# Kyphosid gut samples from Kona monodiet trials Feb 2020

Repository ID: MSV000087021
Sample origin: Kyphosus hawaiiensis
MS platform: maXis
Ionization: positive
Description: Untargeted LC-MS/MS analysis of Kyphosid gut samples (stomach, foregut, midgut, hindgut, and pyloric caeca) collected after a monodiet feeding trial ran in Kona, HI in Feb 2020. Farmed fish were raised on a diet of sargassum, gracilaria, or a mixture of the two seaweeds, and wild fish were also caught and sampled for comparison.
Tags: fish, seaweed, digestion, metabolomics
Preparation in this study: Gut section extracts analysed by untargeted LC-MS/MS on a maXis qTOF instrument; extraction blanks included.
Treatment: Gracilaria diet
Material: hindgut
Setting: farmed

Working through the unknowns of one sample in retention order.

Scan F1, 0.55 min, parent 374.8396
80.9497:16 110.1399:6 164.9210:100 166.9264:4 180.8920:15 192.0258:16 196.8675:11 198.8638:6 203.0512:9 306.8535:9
Likely inorganic or metal-containing ion.

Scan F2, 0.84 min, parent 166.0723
84.0830:10 84.9612:31 95.0511:6 101.0118:11 102.9697:14 107.0244:15[C5H3N2O+ (loss of CH5N3)] 119.0197:15 121.0519:8[C5H5N4+ (loss of CH3NO)] 123.0473:6 124.0508:50[C5H6N3O+ (loss of CH2N2)] 137.0303:9 142.0628:6 149.0466:100[C6H5N4O+ (loss of NH3)] 166.0726:68[precursor]
Ion formula probably C6H8N5O+. This spectrum alone may not be enough to confirm it.
Structure candidates for C6H7N5O [M+H]+, most likely first: 7-MeG, Cn1cnc2nc(N)nc(O)c21 0.17; other 0.83

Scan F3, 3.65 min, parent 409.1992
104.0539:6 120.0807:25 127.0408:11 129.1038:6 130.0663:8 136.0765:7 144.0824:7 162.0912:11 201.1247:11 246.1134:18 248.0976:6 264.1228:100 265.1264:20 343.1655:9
Low-mass fragments fit 136.0765 C8H10NO+, 130.0663 C9H8N+, 120.0807 C8H10N+. Formula: undetermined. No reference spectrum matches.

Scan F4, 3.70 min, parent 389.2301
86.0984:5 120.0811:7[C8H10N+] 127.0395:5[C6H7O3+] 128.1087:9 129.1034:3 136.0760:10[C8H10NO+] 144.0663:2 156.0661:4 164.0706:3 187.1454:2 212.1274:12 230.1386:100[C11H20NO4+] 231.1401:13 245.1863:2
Ion C18H33N2O7+, likely [M+H]+ of C18H32N2O7; structure open.

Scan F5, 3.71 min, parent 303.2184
84.0819:4[C5H10N+] 117.0581:5 130.0657:23[C9H8N+] 132.0817:40[C9H10N+] 133.0848:7 142.0651:10[C10H8N+] 144.0805:33[C10H10N+] 145.0814:5 159.0919:100[C10H11N2+] 160.0767:5[C10H10NO+] 160.0943:7 170.0602:21 286.1903:7 303.2163:6[precursor]
Ion C17H27N4O+, likely [M+H]+ of C17H26N4O; structure open. Class: Carboxylic acids and derivatives.
Structure candidates for C17H26N4O [M+H]+, most likely first: CN(C)C(C)(C)CNC(=O)C(N)Cc1c[nH]c2ccccc12 0.20; 2-amino-N-(6-aminohexyl)-3-(1H-indol-3-yl)propanamide, NCCCCCCNC(=O)C(N)Cc1c[nH]c2ccccc12 0.05; CC(C)N(C)CCNC(=O)C(N)Cc1c[nH]c2ccccc12 0.04; CCN(CC)CCNC(=O)C(N)Cc1c[nH]c2ccccc12 0.03; other 0.68

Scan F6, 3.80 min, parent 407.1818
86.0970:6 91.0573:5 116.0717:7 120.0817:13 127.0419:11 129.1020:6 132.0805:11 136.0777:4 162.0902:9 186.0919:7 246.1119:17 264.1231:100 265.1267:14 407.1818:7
Low-mass fragments fit 132.0805 C9H10N+, 120.0817 C8H10N+, 116.0717 C5H10NO2+, 86.0970 C5H12N+. Formula: undetermined. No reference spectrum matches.

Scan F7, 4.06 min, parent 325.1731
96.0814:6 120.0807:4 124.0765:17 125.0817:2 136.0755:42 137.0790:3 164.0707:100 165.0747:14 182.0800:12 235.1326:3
Low-mass fragments fit 124.0765 C7H10NO+, 96.0814 C6H10N+. Formula: undetermined. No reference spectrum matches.

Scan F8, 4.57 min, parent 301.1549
84.0829:5 124.0769:8[C7H10NO+] 130.0654:100[C9H8N+] 131.0691:10 148.0761:21[C9H10NO+] 180.0996:6
Ion formula probably C17H21N2O3+. Possibly formed in the source.

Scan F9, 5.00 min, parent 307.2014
83.0867:4[C6H11+] 105.0711:4 109.0879:3 110.0961:5[C7H12N+] 122.0965:62[C8H12N+] 123.1013:4 126.0925:5[C7H12NO+] 136.1137:4 164.0718:5[C9H10NO2+] 164.1081:13[C10H14NO+] 180.1017:10[C10H14NO2+] 182.1179:100[C10H16NO2+] 183.1224:9 247.1792:9
Ion formula probably C17H27N2O3+.

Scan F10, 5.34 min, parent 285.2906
163.0567:3 165.0744:5 177.0739:5 179.0900:6 183.1729:8 207.0842:6 223.0778:5 225.0948:21 240.2326:100[C15H30NO+ (loss of C2H7N)] 241.2349:14 285.2870:4
Tentatively N-[3-(Dimethylamino)propyl]dodecanamide, CCCCCCCCCCCC(=O)NCCCN(C)C or a related isomer (C17H36N2O, [M+H]+).
Structure candidates for C17H36N2O [M+H]+, most likely first: N-[3-(Dimethylamino)propyl]dodecanamide, CCCCCCCCCCCC(=O)NCCCN(C)C 0.50; N-[2-(dimethylamino)ethyl]tridecanamide, CCCCCCCCCCCCC(=O)NCCN(C)C 0.12; N-[3-(ethylamino)propyl]dodecanamide, CCCCCCCCCCCC(=O)NCCCNCC 0.05; other 0.33

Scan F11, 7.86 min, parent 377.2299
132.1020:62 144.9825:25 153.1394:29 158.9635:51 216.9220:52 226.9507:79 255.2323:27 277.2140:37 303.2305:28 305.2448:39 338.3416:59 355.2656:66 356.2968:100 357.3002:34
Precursor loses C2H2O3 to 303.2305. Low-mass fragments fit 153.1394 C9H17N2+. Formula: undetermined. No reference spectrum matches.
